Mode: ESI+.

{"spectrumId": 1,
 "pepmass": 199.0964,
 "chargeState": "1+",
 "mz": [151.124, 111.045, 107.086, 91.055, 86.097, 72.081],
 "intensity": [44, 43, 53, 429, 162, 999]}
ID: Small ions: 107.086 C8H11+, 91.055 C7H7+. Elutes at 2.8 min.

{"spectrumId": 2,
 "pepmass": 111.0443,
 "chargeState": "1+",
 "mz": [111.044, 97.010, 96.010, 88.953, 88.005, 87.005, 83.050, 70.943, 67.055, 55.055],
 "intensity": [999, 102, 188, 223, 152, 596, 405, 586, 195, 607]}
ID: The ion is C6H7O2+. Elutes at 2.8 min.

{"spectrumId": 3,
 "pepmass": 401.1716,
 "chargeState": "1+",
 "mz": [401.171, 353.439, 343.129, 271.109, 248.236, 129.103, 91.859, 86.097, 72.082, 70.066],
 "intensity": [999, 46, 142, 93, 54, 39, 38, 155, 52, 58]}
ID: Tentative formulas, best first: C21H25N2O6+ 0.13. Small ions: 129.103 C6H13N2O+, 86.097 C5H12N+, 70.066 C4H8N+. Elutes at 2.8 min.

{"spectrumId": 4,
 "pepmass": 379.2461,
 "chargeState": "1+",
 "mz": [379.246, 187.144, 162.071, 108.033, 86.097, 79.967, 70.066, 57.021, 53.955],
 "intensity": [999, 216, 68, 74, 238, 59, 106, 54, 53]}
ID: Small ions: 86.097 C5H12N+, 70.066 C4H8N+. Elutes at 2.8 min.

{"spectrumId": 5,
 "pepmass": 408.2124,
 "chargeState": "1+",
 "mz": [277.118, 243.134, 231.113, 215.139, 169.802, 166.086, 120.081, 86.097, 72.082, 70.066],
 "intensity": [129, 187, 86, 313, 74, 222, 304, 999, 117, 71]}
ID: [M+H]+ of C20H29N3O6; a weak lead is Ile-Glu-Phe, CCC(C)C(N)C(=O)NC(CCC(=O)O)C(=O)NC(Cc1ccccc1)C(=O)O or something close to it. Confidence 0.52. Elutes at 3.0 min.
Fragment ions: m/z 70.066 C4H8N+; m/z 72.082 C4H10N+; m/z 86.097 C5H12N+; m/z 120.081 C8H10N+; m/z 166.086 C9H12NO2+; m/z 215.139 C10H19N2O3+; m/z 231.113 C13H15N2O2+; m/z 243.134 C11H19N2O4+; m/z 277.118 C14H17N2O4+
Structure candidates for C20H29N3O6 [M+H]+, most likely first: Ile-Glu-Phe, CCC(C)C(N)C(=O)NC(CCC(=O)O)C(=O)NC(Cc1ccccc1)C(=O)O 0.34; Leu-Glu-Phe, CC(C)CC(N)C(=O)NC(CCC(=O)O)C(=O)NC(Cc1ccccc1)C(=O)O 0.09; Glu-Ile-Phe, CCC(C)C(NC(=O)C(N)CCC(=O)O)C(=O)NC(Cc1ccccc1)C(=O)O 0.04; not listed 0.53

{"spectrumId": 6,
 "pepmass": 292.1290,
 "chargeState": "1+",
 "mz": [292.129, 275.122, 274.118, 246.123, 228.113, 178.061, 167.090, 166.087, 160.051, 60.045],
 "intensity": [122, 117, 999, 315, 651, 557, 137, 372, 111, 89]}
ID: C14H18N3O4+; most likely C14H17N3O4 as [M+H]+. No structure assigned. Confidence 0.88. Elutes at 3.0 min.
Fragment ions: m/z 60.045 C2H6NO+; m/z 160.051 C8H6N3O+; m/z 166.087 C9H12NO2+; m/z 178.061 C8H8N3O2+; m/z 228.113 C13H14N3O+; m/z 246.123 C13H16N3O2+; m/z 274.118 C14H16N3O3+; m/z 292.129 C14H18N3O4+ (precursor)

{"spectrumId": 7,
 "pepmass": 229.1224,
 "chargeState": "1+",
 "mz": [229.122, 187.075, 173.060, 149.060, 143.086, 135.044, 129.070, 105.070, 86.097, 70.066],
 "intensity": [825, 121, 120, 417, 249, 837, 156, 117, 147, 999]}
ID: Mass differences fit C3H6 to 187.075, C4H8 to 173.060. Small ions: 143.086 C11H11+, 129.070 C10H9+, 105.070 C8H9+, 86.097 C5H12N+, 70.066 C4H8N+. Elutes at 3.0 min.

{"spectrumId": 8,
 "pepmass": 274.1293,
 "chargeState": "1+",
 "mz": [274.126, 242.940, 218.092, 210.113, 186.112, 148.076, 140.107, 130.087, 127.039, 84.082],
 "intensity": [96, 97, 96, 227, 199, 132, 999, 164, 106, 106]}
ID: Tentative formulas, best first: C12H20NO6+ 0.14. Mass differences fit CH2O2 + H2O to 210.113. Small ions: 140.107 C8H14NO+, 130.087 C6H12NO2+, 127.039 C6H7O3+, 84.082 C5H10N+. Elutes at 3.0 min.

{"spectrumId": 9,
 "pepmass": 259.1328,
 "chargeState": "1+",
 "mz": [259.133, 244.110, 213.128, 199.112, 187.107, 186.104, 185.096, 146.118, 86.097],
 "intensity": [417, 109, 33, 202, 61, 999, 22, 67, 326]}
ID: Mass differences fit C2H4O2 to 199.112. Small ions: 86.097 C5H12N+. Elutes at 3.0 min.

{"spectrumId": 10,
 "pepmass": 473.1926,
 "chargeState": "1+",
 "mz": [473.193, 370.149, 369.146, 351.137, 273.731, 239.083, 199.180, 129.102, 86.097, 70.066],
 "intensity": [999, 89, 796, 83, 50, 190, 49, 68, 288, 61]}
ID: Small ions: 129.102 C6H13N2O+. Elutes at 3.1 min.

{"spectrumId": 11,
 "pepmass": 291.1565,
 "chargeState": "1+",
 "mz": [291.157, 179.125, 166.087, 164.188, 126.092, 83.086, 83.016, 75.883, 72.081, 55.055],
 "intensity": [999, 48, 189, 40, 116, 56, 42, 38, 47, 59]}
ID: Small ions: 126.092 C7H12NO+, 83.086 C6H11+, 72.081 C4H10N+. Elutes at 3.2 min.

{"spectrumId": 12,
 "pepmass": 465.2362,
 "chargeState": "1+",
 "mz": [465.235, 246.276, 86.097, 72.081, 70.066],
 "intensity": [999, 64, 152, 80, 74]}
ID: C25H34N2NaO5+; most likely C25H34N2O5 as [M+Na]+. No structure assigned. Another ion of the same compound would help confirm this. Confidence 0.73. Elutes at 3.3 min.
Fragment ions: m/z 70.066 C4H8N+; m/z 72.081 C4H10N+; m/z 86.097 C5H12N+; m/z 465.235 C25H34N2NaO5+ (precursor)

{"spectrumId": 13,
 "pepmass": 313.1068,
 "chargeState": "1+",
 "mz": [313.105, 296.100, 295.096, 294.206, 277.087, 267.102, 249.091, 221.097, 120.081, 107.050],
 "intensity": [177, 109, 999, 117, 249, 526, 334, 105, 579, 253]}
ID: Mass differences fit H2O to 295.096, 2 H2O to 277.087, CH2O2 to 267.102, CH2O2 + H2O to 249.091. Small ions: 120.081 C8H10N+, 107.050 C7H7O+. Elutes at 3.4 min.

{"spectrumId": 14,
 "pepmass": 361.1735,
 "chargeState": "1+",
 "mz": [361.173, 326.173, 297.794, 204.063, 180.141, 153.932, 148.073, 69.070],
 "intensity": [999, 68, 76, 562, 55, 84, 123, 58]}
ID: Ion formula probably C17H26N2NaO5+. A better scan would help confirm this. Confidence 0.72. Elutes at 3.5 min.
Fragment ions: m/z 69.070 C5H9+; m/z 148.073 C7H11NNaO+; m/z 204.063 C9H11NNaO3+; m/z 361.173 C17H26N2NaO5+ (precursor)

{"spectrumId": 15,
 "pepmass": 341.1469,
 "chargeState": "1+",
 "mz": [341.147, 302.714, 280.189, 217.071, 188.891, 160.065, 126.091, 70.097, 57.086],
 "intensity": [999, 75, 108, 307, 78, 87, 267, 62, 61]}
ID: Ion formula probably C17H22N2NaO4+. Confidence 0.50. Elutes at 3.5 min.
Fragment ions: m/z 126.091 C7H12NO+; m/z 217.071 C10H12NNaO3+•; m/z 341.147 C17H22N2NaO4+ (precursor)

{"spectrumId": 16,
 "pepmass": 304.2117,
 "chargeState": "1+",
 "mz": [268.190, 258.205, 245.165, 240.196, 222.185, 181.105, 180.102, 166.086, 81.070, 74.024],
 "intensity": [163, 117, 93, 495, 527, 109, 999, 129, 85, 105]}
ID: Ion formula probably C15H30NO5+. This spectrum alone may not be enough to confirm it. Elutes at 3.6 min.

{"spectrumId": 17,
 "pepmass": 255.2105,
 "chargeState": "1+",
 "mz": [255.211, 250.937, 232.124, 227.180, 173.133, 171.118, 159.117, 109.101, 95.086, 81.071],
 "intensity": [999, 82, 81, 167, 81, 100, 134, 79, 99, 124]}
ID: Ion formula probably C19H27+. Confidence 0.78. Elutes at 3.7 min.
Fragment ions: m/z 81.071 C6H9+; m/z 95.086 C7H11+; m/z 109.101 C8H13+; m/z 159.117 C12H15+; m/z 171.118 C13H15+; m/z 173.133 C13H17+; m/z 227.180 C17H23+; m/z 255.211 C19H27+ (precursor)
Structure candidates for C19H26 [M+H]+, most likely first: CCC1C2C3CC4(CCC34)C2C23CC(C4CC2C4)C13 0.08; CC12C=CCC=C1CCC1C2=CCC2(C)CCCC12 0.06; CC12C=CCC1C1=CC=C3CCCCC3(C)C1CC2 0.06; C=C(C=CC(C)=CC)C(C)(C)C1=CC=C(C)C=CC1 0.04; not listed 0.76

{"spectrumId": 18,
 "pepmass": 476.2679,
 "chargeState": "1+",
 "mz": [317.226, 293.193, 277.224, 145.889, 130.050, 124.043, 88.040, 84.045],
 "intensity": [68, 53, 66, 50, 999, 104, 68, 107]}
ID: Small ions: 130.050 C5H8NO3+, 88.040 C3H6NO2+, 84.045 C4H6NO+. Elutes at 3.7 min.

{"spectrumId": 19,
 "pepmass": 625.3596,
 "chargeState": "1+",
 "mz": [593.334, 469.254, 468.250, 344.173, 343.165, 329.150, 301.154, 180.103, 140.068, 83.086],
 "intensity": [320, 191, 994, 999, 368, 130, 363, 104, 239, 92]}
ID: C34H49N4O7+; most likely C34H48N4O7 as [M+H]+. No structure assigned. Likely class: Tetrapyrroles and derivatives. Confidence 0.97. Elutes at 3.8 min.
Fragment ions: m/z 83.086 C6H11+; m/z 180.103 C10H14NO2+; m/z 329.150 C18H21N2O4+; m/z 343.165 C19H23N2O4+; m/z 468.250 C26H34N3O5+; m/z 593.334 C33H45N4O6+

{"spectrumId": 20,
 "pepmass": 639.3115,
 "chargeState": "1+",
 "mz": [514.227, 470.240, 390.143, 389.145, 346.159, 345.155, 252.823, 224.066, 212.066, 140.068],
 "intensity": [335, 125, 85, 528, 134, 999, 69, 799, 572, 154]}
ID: Unassigned. Elutes at 3.9 min.

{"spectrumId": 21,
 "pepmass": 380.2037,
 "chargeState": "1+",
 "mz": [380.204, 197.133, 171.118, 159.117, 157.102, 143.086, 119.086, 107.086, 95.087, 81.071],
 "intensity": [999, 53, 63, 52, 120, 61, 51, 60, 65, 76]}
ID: Ion formula probably C18H31NNaO6+. Another ion of the same compound would help confirm this. Confidence 0.64. Elutes at 4.0 min.
Fragment ions: m/z 81.071 C6H9+; m/z 95.087 C7H11+; m/z 107.086 C8H11+; m/z 119.086 C9H11+; m/z 143.086 C11H11+; m/z 157.102 C12H13+; m/z 159.117 C12H15+; m/z 171.118 C13H15+; m/z 197.133 C15H17+; m/z 380.204 C18H31NNaO6+ (precursor)

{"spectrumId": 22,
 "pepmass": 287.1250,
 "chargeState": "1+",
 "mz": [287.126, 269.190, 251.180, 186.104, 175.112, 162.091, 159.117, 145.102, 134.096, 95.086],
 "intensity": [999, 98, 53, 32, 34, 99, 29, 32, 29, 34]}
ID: C15H20NaO4+; most likely C15H20O4 as [M+Na]+. No structure assigned. Elutes at 4.0 min.

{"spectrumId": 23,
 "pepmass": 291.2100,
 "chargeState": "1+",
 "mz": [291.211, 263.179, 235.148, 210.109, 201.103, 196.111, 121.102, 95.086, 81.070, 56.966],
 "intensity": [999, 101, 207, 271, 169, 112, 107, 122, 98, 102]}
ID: Mass differences fit C2H4 to 263.179, C4H8 to 235.148. Small ions: 121.102 C9H13+, 95.086 C7H11+, 81.070 C6H9+. Elutes at 4.0 min.

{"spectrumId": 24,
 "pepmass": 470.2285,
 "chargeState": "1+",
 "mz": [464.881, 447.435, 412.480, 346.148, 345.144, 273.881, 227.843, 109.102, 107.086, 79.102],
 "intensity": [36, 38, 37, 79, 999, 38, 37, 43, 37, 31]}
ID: Tentative formulas, best first: C25H32N3O6+ 0.10. Elutes at 4.0 min.

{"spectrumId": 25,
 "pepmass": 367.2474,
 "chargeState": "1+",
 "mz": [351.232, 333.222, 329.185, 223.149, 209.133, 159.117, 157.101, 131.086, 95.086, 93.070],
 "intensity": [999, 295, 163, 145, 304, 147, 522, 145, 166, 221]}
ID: C21H35O5+; most likely C21H34O5 as [M+H]+. No structure assigned. Much of the strong signal is not assigned to this ion. Elutes at 4.1 min.

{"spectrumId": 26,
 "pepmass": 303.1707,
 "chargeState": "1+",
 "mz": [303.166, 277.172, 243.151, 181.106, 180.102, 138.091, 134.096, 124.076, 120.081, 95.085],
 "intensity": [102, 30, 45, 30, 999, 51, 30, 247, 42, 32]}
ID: Ion formula probably C17H23N2O3+. Confidence 0.53. Elutes at 4.1 min.
Fragment ions: m/z 120.081 C8H10N+; m/z 124.076 C7H10NO+; m/z 138.091 C8H12NO+; m/z 180.102 C10H14NO2+; m/z 243.151 C15H19N2O+

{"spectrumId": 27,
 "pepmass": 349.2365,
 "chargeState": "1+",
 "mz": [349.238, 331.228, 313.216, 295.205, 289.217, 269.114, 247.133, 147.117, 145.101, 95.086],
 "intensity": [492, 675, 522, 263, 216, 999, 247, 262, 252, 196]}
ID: C21H33O4+; most likely C21H32O4 as [M+H]+. No structure assigned. Confidence 0.74. Elutes at 4.1 min.
Fragment ions: m/z 95.086 C7H11+; m/z 145.101 C11H13+; m/z 147.117 C11H15+; m/z 247.133 C15H19O3+; m/z 289.217 C19H29O2+; m/z 313.216 C21H29O2+; m/z 331.228 C21H31O3+; m/z 349.238 C21H33O4+ (precursor)
Structure candidates for C21H32O4 [M+H]+, most likely first: CC(=O)C1(O)CCC2C3CCC4CC(O)CCC4(C)C3C(=O)CC21C 0.10; Alfadolone, CC12CC(=O)C3C(CCC4CC(O)CCC43C)C1CCC2C(=O)CO 0.08; CC(=O)C1CCC2C3CCC4CC(O)C(O)CC4(C)C3C(=O)CC12C 0.05; not listed 0.77

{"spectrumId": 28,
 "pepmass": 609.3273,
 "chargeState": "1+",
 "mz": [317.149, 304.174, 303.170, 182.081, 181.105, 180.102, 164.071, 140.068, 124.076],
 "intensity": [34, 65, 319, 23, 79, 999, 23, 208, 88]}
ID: Ion formula probably C33H45N4O7+. Likely class: Tetrapyrroles and derivatives. Confidence 0.87. Elutes at 4.2 min.
Fragment ions: m/z 124.076 C7H10NO+; m/z 180.102 C10H14NO2+; m/z 303.170 C17H23N2O3+

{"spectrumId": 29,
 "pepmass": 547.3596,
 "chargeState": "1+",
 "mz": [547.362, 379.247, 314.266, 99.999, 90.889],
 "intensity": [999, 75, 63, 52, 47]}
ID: Ion formula probably C30H52NaO7+. A better scan would help confirm this. Elutes at 4.2 min.

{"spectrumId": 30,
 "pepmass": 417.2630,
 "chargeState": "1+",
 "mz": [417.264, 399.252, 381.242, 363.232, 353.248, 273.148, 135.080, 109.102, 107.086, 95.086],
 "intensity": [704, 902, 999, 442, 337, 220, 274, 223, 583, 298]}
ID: The ion is C25H37O5+. Confidence 1.00. Elutes at 4.2 min.
Fragment ions: m/z 95.086 C7H11+; m/z 107.086 C8H11+; m/z 109.102 C8H13+; m/z 135.080 C9H11O+; m/z 273.148 C17H21O3+; m/z 353.248 C24H33O2+; m/z 363.232 C25H31O2+; m/z 417.264 C25H37O5+ (precursor)

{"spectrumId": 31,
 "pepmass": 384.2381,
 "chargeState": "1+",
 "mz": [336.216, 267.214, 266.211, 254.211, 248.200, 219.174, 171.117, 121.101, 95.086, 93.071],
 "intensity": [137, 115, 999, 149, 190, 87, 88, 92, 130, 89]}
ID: Ion formula probably C20H34NO6+. Confidence 0.76. Elutes at 4.2 min.
Fragment ions: m/z 93.071 C7H9+; m/z 95.086 C7H11+; m/z 121.101 C9H13+; m/z 171.117 C13H15+; m/z 219.174 C15H23O+; m/z 266.211 C16H28NO2+

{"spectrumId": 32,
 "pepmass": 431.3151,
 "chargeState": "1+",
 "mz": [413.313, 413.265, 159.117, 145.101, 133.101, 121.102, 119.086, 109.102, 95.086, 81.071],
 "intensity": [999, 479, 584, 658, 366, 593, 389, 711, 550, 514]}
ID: The ion is C27H43O4+. Confidence 0.97. Elutes at 4.5 min.
Fragment ions: m/z 81.071 C6H9+; m/z 95.086 C7H11+; m/z 109.102 C8H13+; m/z 119.086 C9H11+; m/z 121.102 C9H13+; m/z 133.101 C10H13+; m/z 145.101 C11H13+; m/z 159.117 C12H15+
Structure candidates for C27H42O4 [M+H]+, most likely first: CC1=C(CCC(C)CO)OC2CC3C4CCC5CC(O)CCC5(C)C4CC(=O)C3(C)C12 0.07; Hecogenin, CC1CCC2(OC1)OC1CC3C4CCC5CC(O)CCC5(C)C4CC(=O)C3(C)C1C2C 0.04; not listed 0.89

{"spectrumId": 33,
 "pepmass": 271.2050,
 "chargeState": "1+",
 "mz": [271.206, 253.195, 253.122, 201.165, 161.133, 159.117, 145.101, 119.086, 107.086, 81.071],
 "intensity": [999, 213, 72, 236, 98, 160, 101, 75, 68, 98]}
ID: [M+H-H2O]+ of C19H28O2; a weak lead is androstanedione, CC12CCC3C(CCC4CC(=O)CCC43C)C1CCC2=O or something close to it. Likely class: Steroids and steroid derivatives. Confidence 0.51. Elutes at 4.5 min.
Fragment ions: m/z 81.071 C6H9+; m/z 107.086 C8H11+; m/z 119.086 C9H11+; m/z 145.101 C11H13+; m/z 159.117 C12H15+; m/z 161.133 C12H17+; m/z 201.165 C15H21+; m/z 253.195 C19H25+; m/z 271.206 C19H27O+ (precursor)
Structure candidates, most likely first: androstanedione, CC12CCC3C(CCC4CC(=O)CCC43C)C1CCC2=O as [M+H-H2O]+ 0.38; CC12CCCCC1=CCC1C2=CCC2(C)C(=O)CCC12 as [M+H]+ 0.12; CC12CCC3C(CCC4CC(=O)CCC43C)C1CC(=O)C2 as [M+H-H2O]+ 0.07; CC12CCC3C(C(O)CC4CC(=O)CCC43C)C1CCC2O as [M+H-2H2O]+ 0.05; CC12CCC3C(CCC4CCC(=O)CC43C)C1CCC2=O as [M+H-H2O]+ 0.05; not listed 0.33

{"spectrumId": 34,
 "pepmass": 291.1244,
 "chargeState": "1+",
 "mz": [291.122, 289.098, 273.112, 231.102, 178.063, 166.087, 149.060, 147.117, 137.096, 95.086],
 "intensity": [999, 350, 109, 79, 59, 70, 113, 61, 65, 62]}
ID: Small ions: 147.117 C11H15+, 137.096 C9H13O+, 95.086 C7H11+. Elutes at 4.5 min.

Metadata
Organism: Rattus norvegicus
MS platform: Q Exactive
Sample: treatment: control diet; sleep: ad libitum; method: C18 reverse phase, positive mode, Q Exactive; strain: Sprague Dawley; material: feces; extract: methanol-water methanol-water (1:1); time: time point 4; latitude and longitude as deposited: 42.06 N, 87.67 W
Data set: ONR Primary - Stool and Plasma
